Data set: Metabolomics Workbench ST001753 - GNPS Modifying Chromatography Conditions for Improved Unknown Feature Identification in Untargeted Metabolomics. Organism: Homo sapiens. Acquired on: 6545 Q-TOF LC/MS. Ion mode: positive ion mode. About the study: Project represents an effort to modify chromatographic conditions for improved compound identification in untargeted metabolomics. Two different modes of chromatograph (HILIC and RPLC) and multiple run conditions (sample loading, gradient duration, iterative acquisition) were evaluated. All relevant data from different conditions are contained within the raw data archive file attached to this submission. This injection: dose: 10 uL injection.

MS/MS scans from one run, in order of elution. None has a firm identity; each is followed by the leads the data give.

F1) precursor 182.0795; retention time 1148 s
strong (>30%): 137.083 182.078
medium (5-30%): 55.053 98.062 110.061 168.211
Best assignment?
Tentative composition C7H13NNaO3+. This scan alone may not settle the call.

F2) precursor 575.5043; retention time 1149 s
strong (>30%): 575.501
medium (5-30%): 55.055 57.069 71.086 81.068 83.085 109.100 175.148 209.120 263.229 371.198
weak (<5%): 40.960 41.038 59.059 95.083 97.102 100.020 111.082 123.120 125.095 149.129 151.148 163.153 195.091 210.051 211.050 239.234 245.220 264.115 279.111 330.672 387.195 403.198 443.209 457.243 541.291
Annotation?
Tentative composition C37H67O4+.
Annotated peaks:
  m/z 575.501 C37H67O4+ (precursor)
  m/z 175.148 C13H19+
  m/z 151.148 C11H19+
  m/z 125.095 C8H13O+
  m/z 109.100 C8H13+
  m/z 97.102 C7H13+
  m/z 83.085 C6H11+
  m/z 71.086 C5H11+
  m/z 57.069 C4H9+
  m/z 55.055 C4H7+
  m/z 41.038 C3H5+

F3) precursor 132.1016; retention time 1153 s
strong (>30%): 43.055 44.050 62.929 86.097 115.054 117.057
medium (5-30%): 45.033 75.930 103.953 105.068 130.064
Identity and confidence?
Likely Leucine, CC(C)CC(N)C(=O)O or a close isomer (C6H13NO2, [M+H]+).

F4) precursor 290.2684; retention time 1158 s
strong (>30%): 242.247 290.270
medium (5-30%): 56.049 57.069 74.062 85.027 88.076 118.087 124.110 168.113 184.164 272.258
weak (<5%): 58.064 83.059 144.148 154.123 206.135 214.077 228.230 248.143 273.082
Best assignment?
Ion C16H36NO3+, likely [M+H]+ of C16H35NO3; structure open. This scan alone may not settle the call.
Annotated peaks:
  m/z 290.270 C16H36NO3+ (precursor)
  m/z 272.258 C16H34NO2+ (loss of H2O)
  m/z 242.247 C15H32NO+ (loss of CH4O2)
  m/z 154.123 C9H16NO+
  m/z 118.087 C5H12NO2+
  m/z 88.076 C4H10NO+
  m/z 57.069 C4H9+
  m/z 56.049 C3H6N+
Structure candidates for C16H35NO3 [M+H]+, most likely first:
  N,N-bis(2-hydroxyethyl)dodecan-1-amine oxide, CCCCCCCCCCCC[N+]([O-])(CCO)CCO 0.43
  something else 0.57

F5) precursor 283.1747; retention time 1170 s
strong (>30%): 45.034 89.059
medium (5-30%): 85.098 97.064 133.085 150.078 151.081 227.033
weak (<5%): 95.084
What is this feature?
[M+H]+ of C12H26O7; best candidate, uncertain: Hexaethylene glycol, OCCOCCOCCOCCOCCOCCO.
Annotated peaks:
  m/z 133.085 C6H13O3+
  m/z 97.064 C6H9O+
  m/z 95.084 C7H11+
  m/z 89.059 C4H9O2+
  m/z 45.034 C2H5O+
Structure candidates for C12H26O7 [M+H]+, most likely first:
  Hexaethylene glycol, OCCOCCOCCOCCOCCOCCO 0.67
  something else 0.33

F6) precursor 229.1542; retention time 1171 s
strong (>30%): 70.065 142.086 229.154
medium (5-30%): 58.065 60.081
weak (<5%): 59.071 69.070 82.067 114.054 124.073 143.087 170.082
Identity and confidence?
Likely Tmap, CC(C(=O)N1CCCC1C(=O)[O-])[N+](C)(C)C (C11H21N2O3, [M]+).
Annotated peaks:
  m/z 229.154 C11H21N2O3+ (precursor)
  m/z 170.082 C8H12NO3+ (loss of C3H9N)
  m/z 142.086 C7H12NO2+ (loss of C4H9NO)
  m/z 114.054 C5H8NO2+
  m/z 70.065 C4H8N+ pyrrolinium (proline/pyrrolidine immonium)
  m/z 69.070 C5H9+
  m/z 60.081 C3H10N+ protonated trimethylamine
  m/z 58.065 C3H8N+
Structure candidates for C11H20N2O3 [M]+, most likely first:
  Tmap, CC(C(=O)N1CCCC1C(=O)[O-])[N+](C)(C)C 0.70
  something else 0.30

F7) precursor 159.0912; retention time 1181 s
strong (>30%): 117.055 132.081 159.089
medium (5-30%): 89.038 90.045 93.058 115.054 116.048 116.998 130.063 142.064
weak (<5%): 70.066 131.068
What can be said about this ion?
Ion C10H11N2+, likely [M+H]+ of C10H10N2; structure open.
Annotated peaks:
  m/z 142.064 C10H8N+ (loss of NH3)
  m/z 132.081 C9H10N+ (loss of HCN)
  m/z 116.048 C8H6N+ (loss of C2H5N)
  m/z 115.054 C9H7+ (loss of CH4N2)
  m/z 89.038 C7H5+ (loss of C3H6N2)
Structure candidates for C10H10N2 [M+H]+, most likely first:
  1,2,3,4-tetrahydropyrrolo[2,3-b]indole, c1ccc2c3c([nH]c2c1)NCC3 0.14
  something else 0.86

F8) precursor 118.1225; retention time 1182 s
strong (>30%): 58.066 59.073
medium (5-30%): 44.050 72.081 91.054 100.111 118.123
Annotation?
Likely N,N-Diethylethanolamine, CCN(CC)CCO (C6H15NO, [M+H]+). Likely class: Organonitrogen compounds.
Annotated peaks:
  m/z 118.123 C6H16NO+ (precursor)
  m/z 100.111 C6H14N+ (loss of H2O)
  m/z 72.081 C4H10N+ (loss of C2H6O)
  m/z 58.066 C3H8N+ (loss of C3H8O)
  m/z 44.050 C2H6N+ (loss of C4H10O)
Structure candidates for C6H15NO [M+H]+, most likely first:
  N,N-Diethylethanolamine, CCN(CC)CCO 0.79
  something else 0.21

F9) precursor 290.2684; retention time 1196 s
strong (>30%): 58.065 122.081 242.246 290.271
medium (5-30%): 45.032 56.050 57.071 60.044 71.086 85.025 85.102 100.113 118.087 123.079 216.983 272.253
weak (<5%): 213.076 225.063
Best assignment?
Ion formula C16H36NO3+; adduct and structure open.
Annotated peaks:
  m/z 290.271 C16H36NO3+ (precursor)
  m/z 122.081 C4H12NO3+
  m/z 118.087 C5H12NO2+
  m/z 85.102 C6H13+
  m/z 71.086 C5H11+
  m/z 60.044 C2H6NO+
  m/z 58.065 C3H8N+
  m/z 57.071 C4H9+
  m/z 56.050 C3H6N+
  m/z 45.032 C2H5O+

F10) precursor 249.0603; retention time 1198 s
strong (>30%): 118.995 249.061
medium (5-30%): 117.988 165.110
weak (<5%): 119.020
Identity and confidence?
Formula candidates: C10H9N4O4+ (score 0.09, explains 80%). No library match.

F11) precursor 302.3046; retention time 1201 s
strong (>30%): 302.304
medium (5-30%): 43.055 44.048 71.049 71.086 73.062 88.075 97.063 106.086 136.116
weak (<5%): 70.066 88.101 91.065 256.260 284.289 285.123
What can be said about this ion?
Ion formula C18H40NO2+; adduct and structure open.
Annotated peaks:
  m/z 302.304 C18H40NO2+ (precursor)
  m/z 106.086 C4H12NO2+
  m/z 88.075 C4H10NO+
  m/z 71.086 C5H11+
  m/z 71.049 C4H7O+
  m/z 70.066 C4H8N+
  m/z 43.055 C3H7+
Structure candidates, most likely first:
  stearic acid, CCCCCCCCCCCCCCCCCC(=O)O as [M+NH4]+ 0.30
  2,2'-(Tetradecylimino)diethanol, CCCCCCCCCCCCCCN(CCO)CCO as [M+H]+ 0.04
  something else 0.66

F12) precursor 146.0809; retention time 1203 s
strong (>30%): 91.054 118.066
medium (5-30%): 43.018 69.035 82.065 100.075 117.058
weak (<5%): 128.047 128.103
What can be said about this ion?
Tentative composition C6H12NO3+. This spectrum alone may not be enough to confirm it. Much of the strong signal is not assigned to this ion.

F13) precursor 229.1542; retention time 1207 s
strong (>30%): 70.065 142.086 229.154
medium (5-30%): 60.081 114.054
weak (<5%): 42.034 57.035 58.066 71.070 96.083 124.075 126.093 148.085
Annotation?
[M]+ of C11H21N2O3; best candidate, uncertain: Tmap, CC(C(=O)N1CCCC1C(=O)[O-])[N+](C)(C)C. Likely class: Carboxylic acids and derivatives.
Annotated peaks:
  m/z 229.154 C11H21N2O3+ (precursor)
  m/z 142.086 C7H12NO2+ (loss of C4H9NO)
  m/z 126.093 C7H12NO+
  m/z 124.075 C7H10NO+
  m/z 114.054 C5H8NO2+
  m/z 70.065 C4H8N+
  m/z 60.081 C3H10N+
  m/z 58.066 C3H8N+
  m/z 57.035 C3H5O+
  m/z 42.034 C2H4N+
Structure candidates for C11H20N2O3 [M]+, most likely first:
  Tmap, CC(C(=O)N1CCCC1C(=O)[O-])[N+](C)(C)C 0.69
  something else 0.31

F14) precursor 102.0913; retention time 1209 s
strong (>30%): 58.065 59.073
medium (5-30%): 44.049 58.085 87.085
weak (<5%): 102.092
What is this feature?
Likely Glycine betaine aldehyde, C[N+](C)(C)CC=O or a close isomer (C5H12NO, [M]+).
Annotated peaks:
  m/z 102.092 C5H12NO+ (precursor)
  m/z 58.065 C3H8N+ (loss of C2H4O)
  m/z 44.049 C2H6N+ (loss of C3H6O)
Structure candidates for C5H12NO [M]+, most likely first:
  Glycine betaine aldehyde, C[N+](C)(C)CC=O 0.46
  something else 0.54

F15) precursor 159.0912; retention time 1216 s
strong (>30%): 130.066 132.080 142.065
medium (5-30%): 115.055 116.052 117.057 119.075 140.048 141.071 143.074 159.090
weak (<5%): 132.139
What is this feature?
Ion C10H11N2+, likely [M+H]+ of C10H10N2; structure open.
Annotated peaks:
  m/z 159.090 C10H11N2+ (precursor)
  m/z 142.065 C10H8N+ (loss of NH3)
  m/z 132.080 C9H10N+ (loss of HCN)
  m/z 130.066 C9H8N+ (loss of CH3N)
  m/z 115.055 C9H7+ (loss of CH4N2)
Structure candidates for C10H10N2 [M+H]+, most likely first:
  1,2,3,4-tetrahydropyrrolo[2,3-b]indole, c1ccc2c3c([nH]c2c1)NCC3 0.15
  something else 0.85
